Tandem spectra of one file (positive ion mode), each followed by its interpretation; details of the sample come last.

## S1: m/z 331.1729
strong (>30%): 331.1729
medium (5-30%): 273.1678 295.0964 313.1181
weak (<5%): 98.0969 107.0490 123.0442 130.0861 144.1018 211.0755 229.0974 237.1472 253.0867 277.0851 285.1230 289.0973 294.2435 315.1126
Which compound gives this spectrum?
Small ions: 144.1018 C7H14NO2+, 130.0861 C6H12NO2+, 123.0442 C7H7O2+, 107.0490 C7H7O+, 98.0969 C6H12N+. No confident formula. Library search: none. It comes off at 3.2 min.

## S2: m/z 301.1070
strong (>30%): 107.0491 [C7H7O+] 121.0286 [C7H5O2+] 123.0440 [C7H7O2+] 161.0597 [C10H9O2+] 207.0657 [C11H11O4+ (loss of C6H6O)] 265.0867 [C17H13O3+ (loss of 2 H2O)] 283.0952
medium (5-30%): 58.0656 81.0700 [C6H9+] 84.0810 102.0911 123.1175 147.0438 [C9H7O2+] 223.0752 [C15H11O2+ (loss of C2H6O3)] 241.0480 241.0865 [C15H13O3+ (loss of C2H4O2)] 247.0758 [C17H11O2+ (loss of 3 H2O)] 301.1082 [C17H17O5+ precursor]
Best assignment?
C17H17O5+; most likely C17H16O5 as [M+H]+. No structure assigned. (p = 0.90). It comes off at 3.0 min.

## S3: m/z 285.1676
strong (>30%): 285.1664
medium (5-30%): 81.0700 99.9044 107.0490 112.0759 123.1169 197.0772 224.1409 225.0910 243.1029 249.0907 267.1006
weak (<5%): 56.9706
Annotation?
Small ions: 123.1169 C9H15+, 112.0759 C6H10NO+, 107.0490 C7H7O+, 81.0700 C6H9+. No confident formula. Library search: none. It comes off at 3.1 min.

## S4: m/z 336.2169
strong (>30%): 336.2170 [C19H30NO4+ precursor]
medium (5-30%): 101.0597 [C5H9O2+] 164.0706 [C9H10NO2+] 218.1541 [C14H20NO+] 236.1646 [C14H22NO2+] 318.1689
weak (<5%): 55.0546 [C4H7+] 59.9591 79.8918 113.9045 166.0862 [C9H12NO2+] 182.0804 [C9H12NO3+] 192.0670 194.0811 [C10H12NO3+] 288.7627 319.1520
Identity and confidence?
C19H30NO4+; most likely C19H29NO4 as [M+H]+. No structure assigned. (p = 0.70). It comes off at 3.2 min.
Candidates for C19H29NO4 [M+H]+, with the chance of each: CC(C)(C)OC(=O)NC(CC(=O)O)Cc1ccc(C(C)(C)C)cc1, p=0.16 | CCOC(=O)C1=C(C)NC(C)=C(C(=O)OCC)C1C1CCCCC1, p=0.08 | CC(C)(C)OC(=O)N(CCCC(=O)O)C1=C2CCC3CC(C1)CC23, p=0.04 | something else, p=0.72

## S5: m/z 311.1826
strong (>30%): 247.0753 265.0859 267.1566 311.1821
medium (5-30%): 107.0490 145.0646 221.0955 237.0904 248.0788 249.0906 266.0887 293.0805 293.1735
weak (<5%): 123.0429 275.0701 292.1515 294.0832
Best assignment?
Best ion formula, uncertain: C15H28NaO5+. A better scan would help confirm this. Some main peaks are unassigned, so the spectrum may be mixed. It comes off at 3.1 min.

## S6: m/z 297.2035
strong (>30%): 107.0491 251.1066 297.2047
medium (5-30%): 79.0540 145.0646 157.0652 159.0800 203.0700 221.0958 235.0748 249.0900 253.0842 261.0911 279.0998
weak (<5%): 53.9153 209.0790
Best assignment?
Small ions: 79.0540 C6H7+. No confident formula. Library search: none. It comes off at 3.1 min.

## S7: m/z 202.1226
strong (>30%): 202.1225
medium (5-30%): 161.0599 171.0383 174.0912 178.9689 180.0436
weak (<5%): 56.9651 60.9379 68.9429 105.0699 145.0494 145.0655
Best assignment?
Best ion formula, uncertain: C13H16NO+. It comes off at 3.0 min.

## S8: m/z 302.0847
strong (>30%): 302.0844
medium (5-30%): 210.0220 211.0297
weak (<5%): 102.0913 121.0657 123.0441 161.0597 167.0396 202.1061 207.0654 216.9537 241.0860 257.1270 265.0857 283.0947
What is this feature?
Formula candidates: C16H16NO3S+ (score 0.80, explains 62%). If right, neutral C16H15NO3S, [M+H]+. Assuming C16H16NO3S+: fragment formulas: 241.0860 C15H13O3+, 210.0220 C9H8NO3S+, 161.0597 C10H9O2+, 123.0441 C7H7O2+, 121.0657 C8H9O+. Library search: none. It comes off at 3.0 min.

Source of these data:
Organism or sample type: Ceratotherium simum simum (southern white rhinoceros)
Instrument: Q Exactive
Study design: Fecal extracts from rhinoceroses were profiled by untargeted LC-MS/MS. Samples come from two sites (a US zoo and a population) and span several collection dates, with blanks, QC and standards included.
Material: feces
Method: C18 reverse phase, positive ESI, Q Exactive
Setting: zoo
Health: healthy
Latitude and longitude as deposited: 32.88 N, 117.23 W
Extract: methanol-water (1:1)
Sex: female
Study: SD Zoo - Rhino fecal samples 2019
